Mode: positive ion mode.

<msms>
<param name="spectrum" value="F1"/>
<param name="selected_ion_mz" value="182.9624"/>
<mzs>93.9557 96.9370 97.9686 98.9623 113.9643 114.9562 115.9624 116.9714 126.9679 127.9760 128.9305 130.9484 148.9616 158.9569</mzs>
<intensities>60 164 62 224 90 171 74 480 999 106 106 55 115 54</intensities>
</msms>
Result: Likely inorganic or metal-containing ion. Retention time: 731 s.

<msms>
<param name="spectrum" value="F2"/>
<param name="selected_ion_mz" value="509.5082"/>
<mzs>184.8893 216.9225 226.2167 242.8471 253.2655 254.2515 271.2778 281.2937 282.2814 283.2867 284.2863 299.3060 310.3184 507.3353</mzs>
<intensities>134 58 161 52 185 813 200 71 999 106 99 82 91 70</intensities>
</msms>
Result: [M+H]+ of C32H64N2O2; a weak lead is N-[2-(tetradecanoylamino)ethyl]hexadecanamide, CCCCCCCCCCCCCCCC(=O)NCCNC(=O)CCCCCCCCCCCCC or something close to it. A better scan would help confirm this. Retention time: 629 s.
Assigned peaks: 299.3060 C18H39N2O+; 282.2814 C18H36NO+; 253.2655 C16H33N2+; 226.2167 C14H28NO+
Possible structures for C32H64N2O2 [M+H]+ (probability): 0.63 N-[2-(tetradecanoylamino)ethyl]hexadecanamide, CCCCCCCCCCCCCCCC(=O)NCCNC(=O)CCCCCCCCCCCCC; 0.37 other

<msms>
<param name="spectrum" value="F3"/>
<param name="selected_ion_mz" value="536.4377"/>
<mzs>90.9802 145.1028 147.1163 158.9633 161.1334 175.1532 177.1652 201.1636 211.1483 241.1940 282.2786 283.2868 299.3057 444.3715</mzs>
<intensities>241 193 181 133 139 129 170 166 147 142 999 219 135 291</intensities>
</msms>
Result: By mass alone: 161.1334 C12H17+, 145.1028 C11H13+. Formula: undetermined. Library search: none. Retention time: 716 s.

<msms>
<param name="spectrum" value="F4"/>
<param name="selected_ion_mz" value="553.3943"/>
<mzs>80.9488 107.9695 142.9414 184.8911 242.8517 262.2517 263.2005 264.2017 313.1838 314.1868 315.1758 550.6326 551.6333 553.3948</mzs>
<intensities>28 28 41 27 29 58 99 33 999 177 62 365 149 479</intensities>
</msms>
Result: Ion formula probably C30H58NaO5S+. Retention time: 590 s.
Assigned peaks: 553.3948 C30H58NaO5S+ (precursor); 142.9414 C2NaO4S+
Possible structures for C30H58O5S [M+Na]+ (probability): 0.37 Didodecyl 3,3'-sulphinylbispropionate, CCCCCCCCCCCCOC(=O)CC[S+]([O-])CCC(=O)OCCCCCCCCCCCC; 0.63 other

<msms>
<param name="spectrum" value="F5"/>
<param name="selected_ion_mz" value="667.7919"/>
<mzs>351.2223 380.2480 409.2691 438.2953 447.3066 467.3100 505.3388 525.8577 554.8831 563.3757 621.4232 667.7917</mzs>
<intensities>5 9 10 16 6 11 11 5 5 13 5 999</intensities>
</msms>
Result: Likely inorganic or metal-containing ion. A better scan would help confirm this. Retention time: 626 s.

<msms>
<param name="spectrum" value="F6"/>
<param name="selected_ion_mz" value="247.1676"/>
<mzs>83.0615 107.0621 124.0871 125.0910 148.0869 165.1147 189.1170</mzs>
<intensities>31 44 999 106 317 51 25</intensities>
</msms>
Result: Ion formula probably C12H19N6+. Retention time: 729 s.
Assigned peaks: 165.1147 C8H13N4+ (C4H6N2 lost); 148.0869 C8H10N3+ (C4H9N3 lost); 124.0871 C6H10N3+

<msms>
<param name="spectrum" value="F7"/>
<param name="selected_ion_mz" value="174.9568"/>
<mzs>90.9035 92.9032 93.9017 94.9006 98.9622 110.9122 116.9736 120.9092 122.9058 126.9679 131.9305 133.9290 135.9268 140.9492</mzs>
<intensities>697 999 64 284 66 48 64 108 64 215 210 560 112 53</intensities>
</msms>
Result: Likely inorganic or metal-containing ion. Retention time: 733 s.

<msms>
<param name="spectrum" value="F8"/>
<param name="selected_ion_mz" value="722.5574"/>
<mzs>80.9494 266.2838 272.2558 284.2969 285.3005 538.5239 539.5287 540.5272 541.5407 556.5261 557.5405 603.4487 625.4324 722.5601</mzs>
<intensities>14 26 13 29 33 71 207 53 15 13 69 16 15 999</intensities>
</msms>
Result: A weak lead: HexCer 34:1;O2, C40H77NO8, [M+Na]+. This ion alone may not settle the call. Retention time: 580 s.
Assigned peaks: 722.5601 C40H77NNaO8+ (precursor); 538.5239 C34H68NO3+; 284.2969 C18H38NO+; 266.2838 C18H36N+

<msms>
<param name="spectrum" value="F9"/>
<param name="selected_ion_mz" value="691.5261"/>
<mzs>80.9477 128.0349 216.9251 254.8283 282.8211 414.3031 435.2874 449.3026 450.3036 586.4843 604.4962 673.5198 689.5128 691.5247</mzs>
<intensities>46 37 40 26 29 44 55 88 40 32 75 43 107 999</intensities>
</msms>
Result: Ion formula probably C38H72N2NaO7+. This ion alone may not settle the call. Retention time: 614 s.

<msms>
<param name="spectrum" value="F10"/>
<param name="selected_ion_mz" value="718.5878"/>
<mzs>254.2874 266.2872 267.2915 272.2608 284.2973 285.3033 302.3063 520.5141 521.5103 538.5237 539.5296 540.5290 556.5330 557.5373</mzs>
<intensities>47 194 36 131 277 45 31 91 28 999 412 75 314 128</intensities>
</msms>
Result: Likely the lipid HexCer 34:0;O3 (C40H79NO9, [M+H]+). Retention time: 581 s.
Assigned peaks: 556.5330 C34H70NO4+; 538.5237 C34H68NO3+; 520.5141 C34H66NO2+; 284.2973 C18H38NO+; 272.2608 C16H34NO2+; 266.2872 C18H36N+

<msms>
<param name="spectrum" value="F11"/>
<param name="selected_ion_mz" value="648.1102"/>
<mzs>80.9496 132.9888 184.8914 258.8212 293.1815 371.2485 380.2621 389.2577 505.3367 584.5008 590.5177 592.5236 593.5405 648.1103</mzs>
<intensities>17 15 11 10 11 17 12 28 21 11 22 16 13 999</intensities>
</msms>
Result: Likely inorganic or metal-containing ion. A better scan would help confirm this. Retention time: 612 s.

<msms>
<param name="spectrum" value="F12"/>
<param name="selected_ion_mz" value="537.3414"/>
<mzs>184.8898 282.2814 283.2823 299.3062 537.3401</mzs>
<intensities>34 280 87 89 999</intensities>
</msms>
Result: Ion formula probably C30H49O8+. A better scan would help confirm this. Retention time: 708 s.

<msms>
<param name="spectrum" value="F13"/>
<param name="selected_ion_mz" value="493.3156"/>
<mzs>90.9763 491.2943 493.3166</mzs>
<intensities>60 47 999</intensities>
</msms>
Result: Ion formula C26H46NaO7+; adduct and structure open. This ion alone may not settle the call. Retention time: 655 s.

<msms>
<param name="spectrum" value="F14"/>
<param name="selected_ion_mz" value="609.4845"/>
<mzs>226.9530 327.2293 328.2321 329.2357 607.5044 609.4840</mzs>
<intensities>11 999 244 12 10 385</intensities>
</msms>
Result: Tentative formulas, best first: C33H70O7P+, score 0.12. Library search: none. Retention time: 681 s.

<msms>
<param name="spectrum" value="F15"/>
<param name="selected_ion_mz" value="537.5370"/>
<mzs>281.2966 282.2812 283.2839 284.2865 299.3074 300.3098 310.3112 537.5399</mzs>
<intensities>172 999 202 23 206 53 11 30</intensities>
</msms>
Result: [M+H]+ of C34H68N2O2; a weak lead is N-[2-(hexadecanoylamino)ethyl]hexadecanamide, CCCCCCCCCCCCCCCC(=O)NCCNC(=O)CCCCCCCCCCCCCCC or something close to it. Likely class: Fatty Acyls. Retention time: 678 s.
Assigned peaks: 537.5399 C34H69N2O2+ (precursor); 299.3074 C18H39N2O+; 282.2812 C18H36NO+; 281.2966 C18H37N2+
Possible structures for C34H68N2O2 [M+H]+ (probability): 0.68 N-[2-(hexadecanoylamino)ethyl]hexadecanamide, CCCCCCCCCCCCCCCC(=O)NCCNC(=O)CCCCCCCCCCCCCCC; 0.32 other

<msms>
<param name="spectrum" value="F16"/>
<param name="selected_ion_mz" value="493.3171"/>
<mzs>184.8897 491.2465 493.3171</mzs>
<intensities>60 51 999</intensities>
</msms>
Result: Ion formula probably C26H46NaO7+. This ion alone may not settle the call. Retention time: 657 s.

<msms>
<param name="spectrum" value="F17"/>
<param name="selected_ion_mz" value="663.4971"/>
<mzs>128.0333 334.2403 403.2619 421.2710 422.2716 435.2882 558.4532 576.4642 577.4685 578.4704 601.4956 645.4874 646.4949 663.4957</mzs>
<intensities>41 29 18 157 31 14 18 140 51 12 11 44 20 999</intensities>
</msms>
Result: [M+Na]+ of C36H68N2O7; a weak lead is Topostin D (D640), CCCCCCCCCCCCCC(CC(=O)NCC(=O)NC(CO)C(=O)O)OC(=O)CCCCCCCCCCCC(C)C or something close to it. Retention time: 590 s.
Assigned peaks: 663.4957 C36H68N2NaO7+ (precursor); 646.4949 C36H67N2NaO6+•; 645.4874 C36H66N2NaO6+ (H2O lost); 601.4956 C35H66N2NaO4+ (CH2O3 lost); 421.2710 C21H38N2NaO5+; 334.2403 C20H32NO3+; 128.0333 C3H7NNaO3+
Possible structures for C36H68N2O7 [M+Na]+ (probability): 0.30 CC(C)CCCCCCCCCCCC(=O)OC(CCCCCCCCCCC(C)C)CC(=O)NCC(=O)NC(CO)C(=O)O; 0.11 Topostin D (D640), CCCCCCCCCCCCCC(CC(=O)NCC(=O)NC(CO)C(=O)O)OC(=O)CCCCCCCCCCCC(C)C; 0.04 NAGlySer 15:0/16:0, CCCCCCCCCCCCCCC(=O)OC(CCCCCCCC)CCCCCCC(=O)NCC(=O)NC(CO)C(=O)O; 0.03 CC(C)CCCCCCCCCCCC(CC(=O)NCC(=O)NC(CO)C(=O)O)OC(=O)CCCCCCCCCCC(C)C (in silico); 0.52 other

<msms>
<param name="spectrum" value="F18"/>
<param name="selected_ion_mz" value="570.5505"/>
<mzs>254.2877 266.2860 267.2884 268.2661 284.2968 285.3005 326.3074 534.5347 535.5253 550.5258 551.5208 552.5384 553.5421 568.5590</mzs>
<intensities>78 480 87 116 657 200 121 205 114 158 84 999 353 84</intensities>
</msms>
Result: A weak lead: Cer 35:0;O3, C35H71NO4, [M+H]+. Retention time: 615 s.
Assigned peaks: 552.5384 C35H70NO3+ (H2O lost); 326.3074 C20H40NO2+; 284.2968 C18H38NO+; 268.2661 C17H34NO+; 266.2860 C18H36N+

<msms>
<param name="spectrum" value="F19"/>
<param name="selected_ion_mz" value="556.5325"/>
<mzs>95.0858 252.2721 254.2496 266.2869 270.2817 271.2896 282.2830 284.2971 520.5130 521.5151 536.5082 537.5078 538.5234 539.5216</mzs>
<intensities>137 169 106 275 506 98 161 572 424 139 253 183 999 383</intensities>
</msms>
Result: Likely formula C34H69NO4 ([M+H]+, ion C34H70NO4+). Likely class: Sphingolipids. Retention time: 601 s.
Assigned peaks: 538.5234 C34H68NO3+ (H2O lost); 520.5130 C34H66NO2+ (2 H2O lost); 284.2971 C18H38NO+; 270.2817 C17H36NO+; 266.2869 C18H36N+; 254.2496 C16H32NO+; 95.0858 C7H11+

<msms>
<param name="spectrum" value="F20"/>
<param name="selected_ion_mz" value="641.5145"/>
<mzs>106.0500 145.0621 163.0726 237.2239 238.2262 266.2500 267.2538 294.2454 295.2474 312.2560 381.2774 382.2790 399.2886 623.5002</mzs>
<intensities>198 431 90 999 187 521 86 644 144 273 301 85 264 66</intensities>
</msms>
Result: Likely formula C36H68N2O7 ([M+H]+, ion C36H69N2O7+). A better scan would help confirm this. Retention time: 590 s.
Assigned peaks: 623.5002 C36H67N2O6+ (H2O lost); 399.2886 C21H39N2O5+; 381.2774 C21H37N2O4+; 312.2560 C18H34NO3+; 294.2454 C18H32NO2+; 266.2500 C17H32NO+; 237.2239 C16H29O+; 163.0726 C5H11N2O4+; 145.0621 C5H9N2O3+; 106.0500 C3H8NO3+
Possible structures for C36H68N2O7 [M+H]+ (probability): 0.15 Topostin D (D640), CCCCCCCCCCCCCC(CC(=O)NCC(=O)NC(CO)C(=O)O)OC(=O)CCCCCCCCCCCC(C)C; 0.14 CC(C)CCCCCCCCCCCC(=O)OC(CCCCCCCCCCC(C)C)CC(=O)NCC(=O)NC(CO)C(=O)O; 0.09 NAGlySer 15:0/16:0, CCCCCCCCCCCCCCC(=O)OC(CCCCCCCC)CCCCCCC(=O)NCC(=O)NC(CO)C(=O)O; 0.62 other

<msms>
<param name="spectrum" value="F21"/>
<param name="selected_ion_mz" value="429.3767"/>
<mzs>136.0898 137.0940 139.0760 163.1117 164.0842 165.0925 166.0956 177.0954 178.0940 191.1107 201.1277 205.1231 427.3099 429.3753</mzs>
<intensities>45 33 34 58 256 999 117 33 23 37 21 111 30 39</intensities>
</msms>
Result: Likely formula C29H48O2 ([M+H]+, ion C29H49O2+). Likely class: Prenol lipids. Retention time: 618 s.
Assigned peaks: 429.3753 C29H49O2+ (precursor); 205.1231 C13H17O2+; 165.0925 C10H13O2+; 164.0842 C10H12O2+•; 163.1117 C11H15O+
Possible structures for C29H48O2 [M+H]+ (probability): 0.30 C=C(C)CCCC(C)CCCC(C)CCCC1(C)CCc2c(C)c(O)c(C)c(C)c2O1; 0.03 C=C(C)C(CCC(C)CCCC(C)C)CCC1(C)CCc2c(C)c(O)c(C)c(C)c2O1; 0.67 other

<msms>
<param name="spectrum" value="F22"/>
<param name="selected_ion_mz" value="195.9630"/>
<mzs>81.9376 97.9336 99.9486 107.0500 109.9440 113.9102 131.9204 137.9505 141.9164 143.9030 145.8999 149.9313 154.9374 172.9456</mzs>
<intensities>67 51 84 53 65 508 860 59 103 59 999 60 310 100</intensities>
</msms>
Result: Likely inorganic or metal-containing ion. Retention time: 738 s.

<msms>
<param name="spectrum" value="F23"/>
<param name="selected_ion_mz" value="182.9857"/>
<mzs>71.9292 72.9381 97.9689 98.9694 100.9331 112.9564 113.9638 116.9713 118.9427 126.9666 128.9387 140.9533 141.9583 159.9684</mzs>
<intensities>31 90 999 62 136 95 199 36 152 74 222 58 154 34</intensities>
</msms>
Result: Likely inorganic or metal-containing ion. Retention time: 741 s.

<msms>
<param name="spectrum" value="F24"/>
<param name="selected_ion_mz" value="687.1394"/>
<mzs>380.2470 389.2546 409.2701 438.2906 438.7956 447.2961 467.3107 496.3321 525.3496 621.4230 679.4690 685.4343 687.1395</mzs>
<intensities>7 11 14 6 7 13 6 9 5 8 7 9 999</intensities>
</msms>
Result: Likely inorganic or metal-containing ion. A better scan would help confirm this. Retention time: 639 s.

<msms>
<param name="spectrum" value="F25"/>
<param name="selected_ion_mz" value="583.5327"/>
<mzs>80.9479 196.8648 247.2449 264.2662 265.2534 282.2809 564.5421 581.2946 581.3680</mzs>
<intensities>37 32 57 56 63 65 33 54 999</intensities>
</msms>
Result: Ion formula C36H71O5+; adduct and structure open. A better scan would help confirm this. Some main peaks are unassigned, so the spectrum may be mixed. Retention time: 613 s.

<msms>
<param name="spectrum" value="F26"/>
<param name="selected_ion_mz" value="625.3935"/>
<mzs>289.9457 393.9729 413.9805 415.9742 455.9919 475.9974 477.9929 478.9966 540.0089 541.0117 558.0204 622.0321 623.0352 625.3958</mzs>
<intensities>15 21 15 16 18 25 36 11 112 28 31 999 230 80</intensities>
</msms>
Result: Ion formula probably C32H58NaO10+. This ion alone may not settle the call. Some main peaks are unassigned, so the spectrum may be mixed. Retention time: 621 s.

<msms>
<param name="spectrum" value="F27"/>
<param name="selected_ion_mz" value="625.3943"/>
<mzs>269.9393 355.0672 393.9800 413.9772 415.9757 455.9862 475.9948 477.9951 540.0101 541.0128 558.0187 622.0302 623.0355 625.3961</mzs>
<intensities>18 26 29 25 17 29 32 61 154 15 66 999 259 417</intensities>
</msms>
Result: Ion formula C32H58NaO10+; adduct and structure open. This ion alone may not settle the call. Some main peaks are unassigned, so the spectrum may be mixed. Retention time: 698 s.

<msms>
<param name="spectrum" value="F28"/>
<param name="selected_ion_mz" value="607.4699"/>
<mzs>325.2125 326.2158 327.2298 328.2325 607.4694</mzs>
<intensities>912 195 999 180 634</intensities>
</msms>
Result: Likely formula C38H64O4 ([M+Na]+, ion C38H64NaO4+). A better scan would help confirm this. Retention time: 651 s.
Assigned peaks: 607.4694 C38H64NaO4+ (precursor); 327.2298 C20H32NaO2+; 325.2125 C20H30NaO2+
Possible structures for C38H64O4 [M+Na]+ (probability): 0.19 CCCCCC=CCC=CCC=CCC=CCCCC(=O)OC(CC=CCCCCCCCC(=O)O)CCCCCC; 0.06 CCC=CCC=CCC=CCC=CCC=CCCCC(=O)OC(CCCCCCCCC)CCCCCCCC(=O)O; 0.04 CCC=CCC=CCC=CCC=CCC=CCCCC(=O)OC(CCCCCCCC)CCCCCCCCC(=O)O; 0.04 CCC=CCC=CCC=CCC=CCC=CCCCC(=O)OC(CCCCCCC)CCCCCCCCCC(=O)O; 0.67 other

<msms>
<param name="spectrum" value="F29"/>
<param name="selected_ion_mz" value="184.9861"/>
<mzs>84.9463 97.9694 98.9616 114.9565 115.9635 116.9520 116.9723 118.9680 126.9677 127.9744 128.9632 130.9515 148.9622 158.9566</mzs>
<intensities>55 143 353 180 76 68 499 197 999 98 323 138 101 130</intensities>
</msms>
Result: Likely inorganic or metal-containing ion. Retention time: 733 s.

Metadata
Organism or sample type: Homo sapiens
Instrument: maXis
Preparation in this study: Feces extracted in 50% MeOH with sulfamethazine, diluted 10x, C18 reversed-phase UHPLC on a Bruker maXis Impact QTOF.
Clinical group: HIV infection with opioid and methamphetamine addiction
Material: feces
Extract: 50% methanol
Treatment: with buffer
Method: C18 RP-UHPLC, Bruker maXis Impact
Dataset: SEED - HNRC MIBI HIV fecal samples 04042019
